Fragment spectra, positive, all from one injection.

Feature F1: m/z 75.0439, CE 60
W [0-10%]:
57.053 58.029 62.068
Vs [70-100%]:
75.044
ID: Ion formula probably C3H7O2+. RT 567 s.

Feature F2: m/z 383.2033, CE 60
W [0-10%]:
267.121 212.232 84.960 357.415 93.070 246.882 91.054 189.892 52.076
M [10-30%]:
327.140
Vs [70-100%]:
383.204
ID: Ion formula probably C18H32NaO7+. RT 576 s.

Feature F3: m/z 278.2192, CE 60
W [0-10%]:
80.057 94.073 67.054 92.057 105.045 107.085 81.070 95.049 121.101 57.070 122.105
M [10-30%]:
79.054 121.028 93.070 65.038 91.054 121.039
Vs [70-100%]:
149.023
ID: The ion is C18H29O2+. The selected precursor is its M+1 isotope peak. RT 578 s.

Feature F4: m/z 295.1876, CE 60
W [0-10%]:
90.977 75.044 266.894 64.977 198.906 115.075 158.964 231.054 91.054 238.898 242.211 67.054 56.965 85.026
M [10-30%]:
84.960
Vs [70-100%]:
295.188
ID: The ion is C15H28NaO4+. This ion alone may not settle the call. RT 585 s.

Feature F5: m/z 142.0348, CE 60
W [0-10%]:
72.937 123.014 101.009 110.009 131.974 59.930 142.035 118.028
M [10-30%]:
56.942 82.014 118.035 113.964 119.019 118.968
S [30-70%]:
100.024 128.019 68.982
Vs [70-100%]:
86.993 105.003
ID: Losses from the precursor: C2H2O to 100.024, C2H4O2 to 82.014. No confident formula. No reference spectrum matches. RT 587 s.

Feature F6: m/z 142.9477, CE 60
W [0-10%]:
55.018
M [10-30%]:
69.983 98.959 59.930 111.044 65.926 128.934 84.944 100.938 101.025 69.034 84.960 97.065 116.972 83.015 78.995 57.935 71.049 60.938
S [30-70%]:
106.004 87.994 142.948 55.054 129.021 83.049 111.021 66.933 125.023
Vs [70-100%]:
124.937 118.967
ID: Losses from the precursor: H2O to 124.937, C2H2O to 100.938. No confident formula. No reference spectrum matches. RT 591 s.

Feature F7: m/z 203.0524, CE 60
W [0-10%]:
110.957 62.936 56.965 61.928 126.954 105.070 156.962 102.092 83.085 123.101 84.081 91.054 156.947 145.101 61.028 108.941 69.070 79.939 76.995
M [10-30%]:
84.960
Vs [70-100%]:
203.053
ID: Low-mass fragments fit 105.070 C8H9+, 91.054 C7H7+, 61.028 C2H5O2+. No confident formula. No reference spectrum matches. RT 591 s.

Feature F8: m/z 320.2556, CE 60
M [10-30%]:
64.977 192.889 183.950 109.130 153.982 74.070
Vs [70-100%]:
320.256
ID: The ion is C18H35NNaO2+. This ion alone may not settle the call. RT 594 s.

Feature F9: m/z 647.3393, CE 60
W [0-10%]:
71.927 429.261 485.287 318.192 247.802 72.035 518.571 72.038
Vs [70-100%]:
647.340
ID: The ion is C33H52NaO11+. This scan alone may not settle the call. RT 595 s.

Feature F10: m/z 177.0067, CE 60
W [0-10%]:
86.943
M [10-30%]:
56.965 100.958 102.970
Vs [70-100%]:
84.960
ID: Likely inorganic or metal-containing ion. Estimated probability 0.80. RT 604 s.

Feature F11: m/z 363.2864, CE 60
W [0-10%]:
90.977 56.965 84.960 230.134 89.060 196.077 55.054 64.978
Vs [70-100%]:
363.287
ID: Low-mass fragments fit 89.060 C4H9O2+, 55.054 C4H7+. Commonly read as 89.060 (polyethylene glycol unit), though other structures fit. No confident formula. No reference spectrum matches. RT 606 s.

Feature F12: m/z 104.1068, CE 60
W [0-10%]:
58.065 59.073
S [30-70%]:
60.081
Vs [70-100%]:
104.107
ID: [M]+ of C5H14NO; best candidate, uncertain: Choline, C[N+](C)(C)CCO. Likely class: Organonitrogen compounds. Estimated probability 0.59. RT 607 s.
Fragment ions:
- m/z 58.065 C3H8N+ loss of C2H6O
- m/z 60.081 C3H10N+ loss of C2H4O
- m/z 104.107 precursor
Ranked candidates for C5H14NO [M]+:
- Choline, C[N+](C)(C)CCO, p=0.59
- other, p=0.41

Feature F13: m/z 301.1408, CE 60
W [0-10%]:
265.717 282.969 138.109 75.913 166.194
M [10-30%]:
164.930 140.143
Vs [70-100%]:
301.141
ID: The ion is C16H22NaO4+. This ion alone may not settle the call. RT 615 s.

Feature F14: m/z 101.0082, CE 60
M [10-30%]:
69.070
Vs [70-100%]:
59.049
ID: No confident formula. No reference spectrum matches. The spectrum may be mixed. RT 617 s.

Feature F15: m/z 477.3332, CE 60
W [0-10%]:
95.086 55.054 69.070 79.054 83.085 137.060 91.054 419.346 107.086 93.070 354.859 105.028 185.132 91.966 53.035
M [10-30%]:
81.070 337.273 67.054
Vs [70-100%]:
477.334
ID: Ion formula probably C30H46NaO3+. This ion alone may not settle the call. Estimated probability 0.54. RT 618 s.
Fragment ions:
- m/z 55.054 C4H7+
- m/z 67.054 C5H7+
- m/z 69.070 C5H9+
- m/z 79.054 C6H7+
- m/z 81.070 C6H9+
- m/z 83.085 C6H11+
- m/z 91.054 C7H7+
- m/z 93.070 C7H9+
- m/z 95.086 C7H11+
- m/z 107.086 C8H11+
- m/z 137.060 C8H9O2+
- m/z 185.132 C14H17+
- m/z 337.273 C21H37O3+
- m/z 477.334 precursor

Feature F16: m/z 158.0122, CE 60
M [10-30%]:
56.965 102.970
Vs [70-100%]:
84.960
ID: Probably not a sample metabolite as such: calcium adduct ion, CaC4H8NO3+. Estimated probability 0.67. RT 618 s.

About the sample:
Sample origin: Quercus ilex
MS platform: Thermo Q Exactive Orbitrap
Sample metadata: time: day 12; treatment: combined stress (P. cinnamomi inoculation plus drought); method: positive mode; material: leaf; chromatography: Reversed phase; ACQUITY UPLC BEH C18 (100 x 2.1mm,1.7um)
Title: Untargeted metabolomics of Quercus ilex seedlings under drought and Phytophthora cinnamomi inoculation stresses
